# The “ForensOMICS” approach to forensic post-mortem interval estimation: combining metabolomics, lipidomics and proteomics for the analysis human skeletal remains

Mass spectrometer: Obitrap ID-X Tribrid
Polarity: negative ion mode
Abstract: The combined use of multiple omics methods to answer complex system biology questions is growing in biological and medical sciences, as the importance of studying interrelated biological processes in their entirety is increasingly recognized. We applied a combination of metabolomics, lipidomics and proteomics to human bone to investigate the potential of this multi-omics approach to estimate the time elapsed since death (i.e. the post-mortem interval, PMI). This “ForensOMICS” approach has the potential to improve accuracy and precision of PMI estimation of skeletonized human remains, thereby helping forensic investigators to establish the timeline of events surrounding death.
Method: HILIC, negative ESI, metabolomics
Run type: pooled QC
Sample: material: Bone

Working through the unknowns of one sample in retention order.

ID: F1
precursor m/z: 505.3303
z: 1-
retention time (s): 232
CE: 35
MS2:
74.998  53
78.077  45
80.941  41
179.129  45 <C8H19O4->
226.895  46
338.107  51
457.440  51
458.063  51
459.325  999 <C32H43O2- (CH2O2 lost)>
459.361  57
Tentative composition C33H45O4-. This scan alone may not settle the call.

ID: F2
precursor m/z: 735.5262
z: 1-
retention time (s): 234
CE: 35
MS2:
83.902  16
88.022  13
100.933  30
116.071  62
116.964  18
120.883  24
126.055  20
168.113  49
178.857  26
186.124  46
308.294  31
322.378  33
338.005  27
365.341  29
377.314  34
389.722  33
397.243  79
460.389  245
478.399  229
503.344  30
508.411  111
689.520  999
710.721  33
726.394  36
Neutral losses: CH2O2 to 689.520. Candidate ion formulas, none certain: C40H71N4O8- 0.10.

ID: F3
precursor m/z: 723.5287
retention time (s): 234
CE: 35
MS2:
97.029  190 <C5H5O2->
195.892  194
199.084  206 <C5H16N2O4P->
420.361  335 <C23H51NO3P->
438.369  277 <C23H53NO4P->
452.286  201
677.525  999 <C36H74N2O7P- (CH2O2 lost)>
682.543  202
Tentative composition C37H76N2O9P-.

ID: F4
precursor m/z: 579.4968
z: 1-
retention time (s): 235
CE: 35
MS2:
90.859  48
112.985  81
137.920  43
180.042  42
184.160  40
279.231  89 <C18H31O2->
281.247  177 <C18H33O2->
297.242  760 <C18H33O3->
299.258  317 <C18H35O3->
308.155  44
310.845  45
314.387  44
316.225  43
347.164  48
381.459  43
442.966  46
579.497  999 <C36H67O5- precursor>
Tentative composition C36H67O5-.

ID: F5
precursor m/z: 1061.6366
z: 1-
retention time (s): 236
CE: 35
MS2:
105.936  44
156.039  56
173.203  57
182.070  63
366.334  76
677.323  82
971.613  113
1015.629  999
Neutral losses: CH2O2 to 1015.629.

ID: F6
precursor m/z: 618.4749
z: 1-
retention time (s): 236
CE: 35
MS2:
116.908  12
126.873  11
227.272  10 <C16H35->
228.109  11
238.179  10 <C14H24NO2->
278.876  13
328.292  12
333.207  13
350.235  223 <C17H36NO4S->
390.692  12
392.245  42 <C19H38NO5S->
480.294  18
482.298  42
501.085  13
536.638  13
550.075  11
572.346  33
600.465  20 <C34H66NO5S- (H2O lost)>
618.475  999 <C34H68NO6S- precursor>
Tentative composition C34H68NO6S-. This scan alone may not settle the call.

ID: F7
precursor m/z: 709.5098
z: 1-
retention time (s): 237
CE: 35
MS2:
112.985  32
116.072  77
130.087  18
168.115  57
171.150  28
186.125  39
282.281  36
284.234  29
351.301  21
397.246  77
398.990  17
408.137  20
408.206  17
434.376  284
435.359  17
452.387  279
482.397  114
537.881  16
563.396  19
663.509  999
Candidate ion formulas, none certain: C38H69N4O8- 0.12.

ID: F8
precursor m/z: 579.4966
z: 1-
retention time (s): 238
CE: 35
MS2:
93.006  23
146.883  23
185.117  104 <C10H17O3->
185.125  22
279.232  93 <C18H31O2->
281.247  186 <C18H33O2->
297.242  817 <C18H33O3->
297.920  26
299.258  356 <C18H35O3->
332.947  29
335.031  26
342.150  24
579.497  999 <C36H67O5- precursor>
Tentative composition C36H67O5-.

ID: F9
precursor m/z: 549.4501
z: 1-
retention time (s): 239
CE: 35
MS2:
123.884  346
162.169  332
183.138  374 <C11H19O2->
253.216  999 <C16H29O2->
255.231  379 <C16H31O2->
277.860  355
279.231  541 <C18H31O2->
281.247  989 <C18H33O2->
295.228  476 <C18H31O3->
344.326  368
461.488  386
538.004  342
549.450  924 <C34H61O5- precursor>
Tentative composition C34H61O5-. This scan alone may not settle the call.

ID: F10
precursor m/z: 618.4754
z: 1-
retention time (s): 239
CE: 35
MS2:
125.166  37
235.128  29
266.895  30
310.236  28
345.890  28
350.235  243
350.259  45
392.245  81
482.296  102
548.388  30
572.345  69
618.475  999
Tentative composition C34H68NO6S-. This scan alone may not settle the call.

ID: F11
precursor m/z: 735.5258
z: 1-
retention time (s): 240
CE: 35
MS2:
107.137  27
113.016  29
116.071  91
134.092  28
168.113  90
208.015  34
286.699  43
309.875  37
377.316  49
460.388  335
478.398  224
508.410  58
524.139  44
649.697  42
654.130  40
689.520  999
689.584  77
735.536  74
Neutral losses: CH2O2 to 689.520. Candidate ion formulas, none certain: C40H71N4O8- 0.13.

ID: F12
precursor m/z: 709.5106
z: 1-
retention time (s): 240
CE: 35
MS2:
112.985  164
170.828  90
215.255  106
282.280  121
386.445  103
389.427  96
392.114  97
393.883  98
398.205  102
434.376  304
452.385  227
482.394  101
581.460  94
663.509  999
Candidate ion formulas, none certain: C38H69N4O8- 0.10.

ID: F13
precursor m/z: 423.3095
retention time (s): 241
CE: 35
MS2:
72.891  158
81.034  427 <C5H5O->
85.908  115
109.029  999 <C6H5O2->
412.762  141
423.310  613 <C25H43O5- precursor>
Tentative composition C25H43O5-. This scan alone may not settle the call.

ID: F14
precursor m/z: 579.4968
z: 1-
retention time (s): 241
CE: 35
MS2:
112.985  27
114.921  16
153.804  17
154.115  17
155.107  27 <C9H15O2->
185.117  45 <C10H17O3->
240.118  21
279.232  59 <C18H31O2->
281.247  127 <C18H33O2->
297.242  646 <C18H33O3->
299.258  241 <C18H35O3->
579.497  999 <C36H67O5- precursor>
Likely formula C36H68O5 ([M-H]-, ion C36H67O5-).
Ranked candidates for C36H68O5 [M-H]-: 12-[(Z,12R)-12-hydroxyoctadec-9-enoyl]oxyoctadecanoic acid, CCCCCCC(O)CC=CCCCCCCCC(=O)OC(CCCCCC)CCCCCCCCCCC(=O)O: 0.06 | 10-[(E)-17-carboxyheptadec-6-en-9-yl]oxyoctadecanoic acid, CCCCCC=CCC(CCCCCCCCC(=O)O)OC(CCCCCCCC)CCCCCCCCC(=O)O: 0.04 | something else: 0.90

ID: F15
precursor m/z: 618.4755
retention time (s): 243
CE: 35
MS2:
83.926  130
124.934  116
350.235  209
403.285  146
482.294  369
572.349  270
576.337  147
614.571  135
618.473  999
Tentative composition C34H68NO6S-. This scan alone may not settle the call.
